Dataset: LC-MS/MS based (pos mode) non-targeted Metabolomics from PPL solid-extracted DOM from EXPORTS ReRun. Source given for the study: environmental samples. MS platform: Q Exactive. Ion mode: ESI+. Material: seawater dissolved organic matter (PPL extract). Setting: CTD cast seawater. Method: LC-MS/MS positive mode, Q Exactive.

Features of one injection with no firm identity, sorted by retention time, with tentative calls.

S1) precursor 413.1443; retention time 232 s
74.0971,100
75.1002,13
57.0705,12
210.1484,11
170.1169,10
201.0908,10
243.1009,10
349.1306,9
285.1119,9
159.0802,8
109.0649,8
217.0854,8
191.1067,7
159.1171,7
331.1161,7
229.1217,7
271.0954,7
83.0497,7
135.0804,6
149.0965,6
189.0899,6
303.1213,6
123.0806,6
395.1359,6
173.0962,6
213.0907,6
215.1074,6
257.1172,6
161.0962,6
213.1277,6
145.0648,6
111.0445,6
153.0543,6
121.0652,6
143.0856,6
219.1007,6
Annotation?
Composition C19H25O10+; not identified further. A better scan would help confirm this. Some main peaks are unassigned, so the spectrum may be mixed.

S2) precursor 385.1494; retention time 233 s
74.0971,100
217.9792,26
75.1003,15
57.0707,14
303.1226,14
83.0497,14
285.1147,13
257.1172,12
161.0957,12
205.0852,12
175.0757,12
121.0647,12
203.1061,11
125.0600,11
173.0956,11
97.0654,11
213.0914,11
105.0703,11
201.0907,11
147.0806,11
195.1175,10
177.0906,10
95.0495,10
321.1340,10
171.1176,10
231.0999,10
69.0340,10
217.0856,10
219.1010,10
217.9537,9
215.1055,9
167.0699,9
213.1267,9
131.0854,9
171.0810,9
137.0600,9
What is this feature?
Composition C18H25O9+; not identified further. A better scan would help confirm this.

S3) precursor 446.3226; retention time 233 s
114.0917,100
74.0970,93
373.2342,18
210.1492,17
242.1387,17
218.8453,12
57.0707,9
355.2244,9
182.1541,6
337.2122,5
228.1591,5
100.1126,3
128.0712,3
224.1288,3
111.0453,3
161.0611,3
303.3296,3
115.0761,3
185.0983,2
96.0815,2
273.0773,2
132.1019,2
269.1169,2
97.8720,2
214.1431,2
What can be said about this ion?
Main product ions: 373.2342 C18H33N2O6+, 210.1492 C12H20NO2+, 114.0917 C6H12NO+, 74.0970 C4H12N+. Tentatively O=C(O)CCCCCC(=O)NCCCCCCCCNC(=O)CCCCCC(=O)O or a related isomer (C22H40N2O6, [M+NH4]+). Confidence 0.51.

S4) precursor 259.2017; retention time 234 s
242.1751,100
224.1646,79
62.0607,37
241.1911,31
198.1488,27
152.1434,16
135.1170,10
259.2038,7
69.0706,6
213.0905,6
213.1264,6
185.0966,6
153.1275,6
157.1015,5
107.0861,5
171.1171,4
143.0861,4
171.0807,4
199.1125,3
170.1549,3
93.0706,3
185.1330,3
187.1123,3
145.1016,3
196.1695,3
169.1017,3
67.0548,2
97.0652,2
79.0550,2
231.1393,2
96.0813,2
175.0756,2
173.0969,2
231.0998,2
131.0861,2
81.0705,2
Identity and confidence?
Peaks explained: 242.1751 C13H24NO3+, 241.1911 C13H25N2O2+, 224.1646 C13H22NO2+, 198.1488 C11H20NO2+, 152.1434 C10H18N+, 62.0607 C2H8NO+. C13H27N2O3+; most likely C13H26N2O3 as [M+H]+. No structure assigned. Confidence 0.89.

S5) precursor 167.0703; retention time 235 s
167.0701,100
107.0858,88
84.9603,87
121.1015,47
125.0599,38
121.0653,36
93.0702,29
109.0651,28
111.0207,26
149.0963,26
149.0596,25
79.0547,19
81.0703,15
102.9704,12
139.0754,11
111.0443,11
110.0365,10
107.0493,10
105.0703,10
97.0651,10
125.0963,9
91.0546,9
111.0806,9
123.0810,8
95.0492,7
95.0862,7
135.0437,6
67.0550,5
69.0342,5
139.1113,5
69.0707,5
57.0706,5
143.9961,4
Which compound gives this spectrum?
Fragments: 125.0599 C7H9O2+, 121.0653 C8H9O+, 109.0651 C7H9O+, 93.0702 C7H9+. C9H11O3+; most likely C9H10O3 as [M+H]+. No structure assigned. Confidence 0.73.

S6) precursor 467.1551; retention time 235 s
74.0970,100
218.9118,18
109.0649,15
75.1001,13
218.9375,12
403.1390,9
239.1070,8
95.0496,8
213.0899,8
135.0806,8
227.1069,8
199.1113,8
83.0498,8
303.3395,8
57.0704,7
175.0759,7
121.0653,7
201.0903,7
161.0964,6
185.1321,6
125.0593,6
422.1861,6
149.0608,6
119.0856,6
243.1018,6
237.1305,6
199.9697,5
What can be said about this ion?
By mass alone: 135.0806 C9H11O+, 121.0653 C8H9O+, 119.0856 C9H11+, 109.0649 C7H9O+, 95.0496 C6H7O+, 83.0498 C5H7O+, 74.0970 C4H12N+, 57.0704 C4H9+.

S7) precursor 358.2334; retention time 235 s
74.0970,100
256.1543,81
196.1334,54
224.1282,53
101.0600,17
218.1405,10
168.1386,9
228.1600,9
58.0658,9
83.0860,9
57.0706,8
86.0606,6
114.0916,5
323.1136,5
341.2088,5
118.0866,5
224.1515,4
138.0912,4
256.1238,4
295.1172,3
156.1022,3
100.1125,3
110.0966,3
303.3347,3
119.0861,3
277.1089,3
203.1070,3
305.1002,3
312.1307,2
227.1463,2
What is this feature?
Tentative composition C17H32N3O5+. This ion alone may not settle the call. Confidence 0.72.

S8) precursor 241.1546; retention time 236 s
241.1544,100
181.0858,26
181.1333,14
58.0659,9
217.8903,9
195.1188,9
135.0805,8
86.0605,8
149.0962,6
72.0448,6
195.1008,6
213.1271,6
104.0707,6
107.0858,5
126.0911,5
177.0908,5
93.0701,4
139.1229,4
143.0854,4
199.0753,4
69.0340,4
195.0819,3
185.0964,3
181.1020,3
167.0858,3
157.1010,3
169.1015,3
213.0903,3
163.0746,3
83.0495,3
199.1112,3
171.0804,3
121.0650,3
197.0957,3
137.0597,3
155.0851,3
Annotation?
Peaks explained: 181.1333 C10H17N2O+, 181.0858 C10H13O3+, 135.0805 C9H11O+, 58.0659 C3H8N+. Tentative composition C12H21N2O3+. Confidence 0.65.

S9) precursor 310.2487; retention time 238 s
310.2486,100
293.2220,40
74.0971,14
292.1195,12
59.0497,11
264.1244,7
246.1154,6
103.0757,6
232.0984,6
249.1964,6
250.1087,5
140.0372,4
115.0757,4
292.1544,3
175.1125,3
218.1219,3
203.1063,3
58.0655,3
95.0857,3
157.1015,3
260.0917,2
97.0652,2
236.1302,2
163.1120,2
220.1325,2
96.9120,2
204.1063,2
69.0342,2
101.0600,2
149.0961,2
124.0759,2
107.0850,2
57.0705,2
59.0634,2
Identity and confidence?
Fragment formulas: 249.1964 C15H25N2O+, 115.0757 C6H11O2+, 103.0757 C5H11O2+, 74.0971 C4H12N+, 59.0497 C3H7O+, 58.0655 C3H8N+. Tentative composition C17H32N3O2+.

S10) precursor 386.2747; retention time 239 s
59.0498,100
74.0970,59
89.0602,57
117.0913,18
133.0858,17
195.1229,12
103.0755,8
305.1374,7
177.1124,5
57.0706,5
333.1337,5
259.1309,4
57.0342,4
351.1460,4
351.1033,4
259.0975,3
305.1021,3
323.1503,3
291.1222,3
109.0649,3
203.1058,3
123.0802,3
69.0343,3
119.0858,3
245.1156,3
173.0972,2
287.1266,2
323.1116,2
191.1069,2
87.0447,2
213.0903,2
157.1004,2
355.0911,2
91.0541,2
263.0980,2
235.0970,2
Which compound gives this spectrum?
Assigned ions: 195.1229 C8H19O5+, 133.0858 C6H13O3+, 117.0913 C6H13O2+, 103.0755 C5H11O2+, 89.0602 C4H9O2+, 59.0498 C3H7O+. Tentative composition C17H40NO8+. Confidence 0.53.

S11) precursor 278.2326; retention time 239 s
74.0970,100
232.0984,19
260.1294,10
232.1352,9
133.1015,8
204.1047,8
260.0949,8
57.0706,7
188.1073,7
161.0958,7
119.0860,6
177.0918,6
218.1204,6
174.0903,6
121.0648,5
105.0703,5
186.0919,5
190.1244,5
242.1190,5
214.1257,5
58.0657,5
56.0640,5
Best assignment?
Assigned ions: 133.1015 C10H13+, 121.0648 C8H9O+, 119.0860 C9H11+, 105.0703 C8H9+, 74.0970 C4H12N+, 57.0706 C4H9+. Tentative composition C14H32NO4+. Confidence 0.80.

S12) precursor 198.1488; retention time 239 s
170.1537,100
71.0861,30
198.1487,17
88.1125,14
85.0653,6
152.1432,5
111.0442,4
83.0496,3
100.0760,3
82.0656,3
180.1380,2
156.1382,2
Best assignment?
Fragments: 170.1537 C10H20NO+, 88.1125 C5H14N+, 85.0653 C5H9O+, 71.0861 C5H11+. Tentatively 6-oxo-6-(pentylamino)hexanoic acid, CCCCCNC(=O)CCCCC(=O)O or a related isomer (C11H21NO3, [M+H-H2O]+). Confidence 0.51.
Possible structures for C11H21NO3 [M+H-H2O]+ (probability): 6-oxo-6-(pentylamino)hexanoic acid, CCCCCNC(=O)CCCCC(=O)O 35% | 6-(2-methylbutylamino)-6-oxohexanoic acid, CCC(C)CNC(=O)CCCCC(=O)O 16% | 6-(3-methylbutylamino)-6-oxohexanoic acid, CC(C)CCNC(=O)CCCCC(=O)O 5% | other 44%

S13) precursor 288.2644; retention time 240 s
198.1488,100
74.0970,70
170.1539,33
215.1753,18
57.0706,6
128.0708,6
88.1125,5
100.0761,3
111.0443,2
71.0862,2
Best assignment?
By mass alone: 74.0970 C4H12N+.

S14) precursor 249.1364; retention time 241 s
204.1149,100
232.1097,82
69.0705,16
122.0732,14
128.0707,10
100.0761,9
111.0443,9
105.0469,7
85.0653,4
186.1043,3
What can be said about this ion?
Main product ions: 232.1097 C11H19ClNO2+, 204.1149 C10H19ClNO+. C11H22ClN2O2+; most likely C11H21ClN2O2 as [M+H]+. No structure assigned. Likely class: Fatty Acyls. Confidence 0.89.
Possible structures for C11H21ClN2O2 [M+H]+ (probability): NC(=O)CCCCC(=O)NCCCCCCl (in silico) 21% | other 79%

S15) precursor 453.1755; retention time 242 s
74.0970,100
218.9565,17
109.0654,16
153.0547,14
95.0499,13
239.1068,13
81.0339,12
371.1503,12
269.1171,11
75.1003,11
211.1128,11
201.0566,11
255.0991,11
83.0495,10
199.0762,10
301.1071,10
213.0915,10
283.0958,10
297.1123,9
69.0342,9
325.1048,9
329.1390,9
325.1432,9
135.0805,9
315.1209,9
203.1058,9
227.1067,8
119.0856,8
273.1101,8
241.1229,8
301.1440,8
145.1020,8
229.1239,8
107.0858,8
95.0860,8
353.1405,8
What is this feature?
Fragments: 371.1503 C21H23O6+, 239.1068 C16H15O2+, 153.0547 C8H9O3+, 109.0654 C7H9O+, 95.0499 C6H7O+, 81.0339 C5H5O+. Tentative composition C22H29O10+.

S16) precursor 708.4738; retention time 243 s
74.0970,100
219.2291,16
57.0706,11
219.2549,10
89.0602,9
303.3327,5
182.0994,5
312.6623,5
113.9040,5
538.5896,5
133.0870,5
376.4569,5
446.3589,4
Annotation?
By mass alone: 89.0602 C4H9O2+, 74.0970 C4H12N+.
